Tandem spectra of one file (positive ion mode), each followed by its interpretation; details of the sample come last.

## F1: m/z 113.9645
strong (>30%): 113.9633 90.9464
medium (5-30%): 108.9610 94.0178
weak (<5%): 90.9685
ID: Likely inorganic or metal-containing ion. A better scan would help confirm this. Retention 12.1 min.

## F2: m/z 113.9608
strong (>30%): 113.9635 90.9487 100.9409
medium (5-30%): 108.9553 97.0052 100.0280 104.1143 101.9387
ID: Likely inorganic or metal-containing ion. A better scan would help confirm this. Retention 12.1 min.

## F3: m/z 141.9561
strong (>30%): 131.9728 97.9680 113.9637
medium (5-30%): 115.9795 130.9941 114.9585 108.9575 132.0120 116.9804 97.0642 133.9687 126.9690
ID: Likely inorganic or metal-containing ion. Retention 12.1 min.

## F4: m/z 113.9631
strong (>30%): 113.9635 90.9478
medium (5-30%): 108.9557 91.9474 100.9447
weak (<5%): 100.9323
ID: Probably not a sample metabolite as such: iron adduct ion, FeC2H4NO+. A better scan would help confirm this. Retention 12.1 min.

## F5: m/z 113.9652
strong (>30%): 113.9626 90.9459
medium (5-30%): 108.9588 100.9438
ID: Likely inorganic or metal-containing ion. A better scan would help confirm this. Retention 12.2 min.

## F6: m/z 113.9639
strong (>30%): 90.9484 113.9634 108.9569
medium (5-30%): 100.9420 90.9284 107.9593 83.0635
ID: Likely inorganic or metal-containing ion. Retention 12.2 min.

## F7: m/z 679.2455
strong (>30%): 365.1354 337.1032
medium (5-30%): 366.1409 365.0891 338.1033 [C20H12N5O+] 597.2171 [C34H29N8OS+ (CH6O4 lost)]
weak (<5%): 424.7511 528.4321 603.2289 105.0307 512.9626 365.0317 618.2113 658.6743
ID: Tentative composition C35H35N8O5S+. A better scan would help confirm this. Retention 12.4 min.
Chance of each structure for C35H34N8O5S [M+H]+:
[C-]#[N+]C(=Cc1cc2c(s1)-c1ccc(N(C)CCOC(=O)NCc3ccc(COc4nc(N)nc5nc[nH]c45)cc3)cc1C2(C)C)C(=O)OC 0.13
COC(=O)C(C#N)=Cc1cc2c(s1)-c1ccc(N(C)CCOC(=O)NCc3ccc(COc4nc(N)nc5nc[nH]c45)cc3)cc1C2(C)C 0.08
something else 0.79

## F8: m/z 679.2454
strong (>30%): 365.1383 337.1033
medium (5-30%): 366.1401 338.1080 367.1375 425.8511 438.8513 567.7108 365.0127 105.0360 [C4H9OS+] 267.9798 589.7648 409.7994 367.1760
ID: Likely formula C35H34N8O5S ([M+H]+, ion C35H35N8O5S+). A better scan would help confirm this. Retention 12.4 min.
Chance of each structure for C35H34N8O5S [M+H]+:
[C-]#[N+]C(=Cc1cc2c(s1)-c1ccc(N(C)CCOC(=O)NCc3ccc(COc4nc(N)nc5nc[nH]c45)cc3)cc1C2(C)C)C(=O)OC 0.21
COC(=O)C(C#N)=Cc1cc2c(s1)-c1ccc(N(C)CCOC(=O)NCc3ccc(COc4nc(N)nc5nc[nH]c45)cc3)cc1C2(C)C 0.09
something else 0.70

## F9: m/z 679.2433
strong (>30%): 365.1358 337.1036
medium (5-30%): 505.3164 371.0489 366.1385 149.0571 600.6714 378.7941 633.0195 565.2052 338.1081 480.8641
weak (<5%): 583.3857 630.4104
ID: Likely formula C35H34N8O5S ([M+H]+, ion C35H35N8O5S+). Retention 12.5 min.
Chance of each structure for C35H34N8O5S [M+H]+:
[C-]#[N+]C(=Cc1cc2c(s1)-c1ccc(N(C)CCOC(=O)NCc3ccc(COc4nc(N)nc5nc[nH]c45)cc3)cc1C2(C)C)C(=O)OC 0.21
COC(=O)C(C#N)=Cc1cc2c(s1)-c1ccc(N(C)CCOC(=O)NCc3ccc(COc4nc(N)nc5nc[nH]c45)cc3)cc1C2(C)C 0.12
something else 0.67

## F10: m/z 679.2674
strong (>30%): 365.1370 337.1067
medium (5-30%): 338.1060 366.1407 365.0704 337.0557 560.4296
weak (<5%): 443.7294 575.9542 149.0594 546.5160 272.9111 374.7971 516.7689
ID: Tentative formulas, best first: C27H43N4O16+ (63% of fragment height). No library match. Retention 12.6 min.

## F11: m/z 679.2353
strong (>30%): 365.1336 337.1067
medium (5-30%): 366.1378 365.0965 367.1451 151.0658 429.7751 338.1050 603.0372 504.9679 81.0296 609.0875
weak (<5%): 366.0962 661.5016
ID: Tentative formulas, best first: C32H43N2O10S2+ (74% of fragment height). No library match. Retention 12.7 min.

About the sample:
Organism: Homo sapiens
Acquired on: maXis
Sample: material: feces
Project: Danone fermentation study
